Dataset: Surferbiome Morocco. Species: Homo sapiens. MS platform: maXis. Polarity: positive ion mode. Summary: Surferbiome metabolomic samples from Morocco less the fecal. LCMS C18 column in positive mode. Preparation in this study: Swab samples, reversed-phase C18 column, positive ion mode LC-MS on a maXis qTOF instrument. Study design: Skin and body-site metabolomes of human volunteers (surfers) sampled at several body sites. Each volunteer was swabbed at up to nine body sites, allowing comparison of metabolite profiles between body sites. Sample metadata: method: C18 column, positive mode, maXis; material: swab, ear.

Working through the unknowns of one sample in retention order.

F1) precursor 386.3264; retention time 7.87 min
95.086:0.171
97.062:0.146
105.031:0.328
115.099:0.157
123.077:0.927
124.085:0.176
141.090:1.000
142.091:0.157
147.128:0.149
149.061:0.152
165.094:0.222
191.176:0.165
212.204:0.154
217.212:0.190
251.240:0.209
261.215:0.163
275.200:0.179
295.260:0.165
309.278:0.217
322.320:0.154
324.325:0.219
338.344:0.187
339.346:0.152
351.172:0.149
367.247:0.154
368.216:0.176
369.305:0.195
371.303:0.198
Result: Losses from the precursor: C3H9NO2 to 295.260.

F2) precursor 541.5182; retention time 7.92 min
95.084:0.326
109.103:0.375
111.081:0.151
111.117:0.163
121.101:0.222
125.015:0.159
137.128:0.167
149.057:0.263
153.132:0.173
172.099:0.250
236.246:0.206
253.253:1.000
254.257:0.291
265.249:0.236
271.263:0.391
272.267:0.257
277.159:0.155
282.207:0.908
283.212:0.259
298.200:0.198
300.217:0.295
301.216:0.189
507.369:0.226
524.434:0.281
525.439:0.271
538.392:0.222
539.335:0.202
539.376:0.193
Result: Small ions: 111.117 C8H15+, 109.103 C8H13+.

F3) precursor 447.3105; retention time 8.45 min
95.083:0.032
97.104:0.027
98.102:0.042
99.044:0.040
105.033:0.120
109.101:0.032
121.099:0.045
123.115:0.046
141.126:0.041
144.106:0.022
148.942:0.023
149.060:1.000 <C9H9O2+>
150.065:0.091
150.092:0.025
157.103:0.027
163.145:0.040
177.166:0.023
189.008:0.024
202.917:0.022
211.096:0.024
219.209:0.035
237.224:0.056 <C16H29O+>
238.119:0.024
281.248:0.711 <C18H33O2+ (C9H10O3 lost)>
282.252:0.095
409.246:0.023
445.235:0.025
445.327:0.206
Result: Ion C27H43O5+, likely [M+H]+ of C27H42O5; structure open. Likely class: Benzene and substituted derivatives. This scan alone may not settle the call. Estimated probability 0.89.
Chance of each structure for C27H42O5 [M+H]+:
  CCCCCCC=CCCCCCCCC(=O)OCCOCCOC(=O)c1ccccc1 (in silico) 17%
  none of these 83%

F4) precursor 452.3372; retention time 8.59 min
105.033:0.112 <C7H5O+>
105.063:0.022
106.038:0.025
140.072:0.045
149.060:0.853 <C9H9O2+>
150.062:0.217
150.083:0.035
165.135:0.023
171.101:0.026
178.123:0.024
233.157:0.025
241.227:0.026
249.909:0.023
257.253:0.032
268.309:0.024
269.248:1.000 <C17H33O2+ (C9H13NO3 lost)>
270.251:0.177
270.293:0.028
272.092:0.036
293.232:0.023
309.250:0.023
313.966:0.024
325.256:0.023
382.990:0.021
400.737:0.026
435.295:0.023
435.324:0.024
450.255:0.026
Result: Ion C26H46NO5+, likely [M+NH4]+ of C26H42O5; structure open. Estimated probability 0.82.
Chance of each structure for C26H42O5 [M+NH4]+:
  CCCCCCCCCCCCCCC(=O)OCCOCCOC(=O)c1ccccc1 (in silico) 8%
  CCCCCCCCCCCCCC(=O)OCC(C)OCCOC(=O)c1ccccc1 (in silico) 3%
  none of these 89%
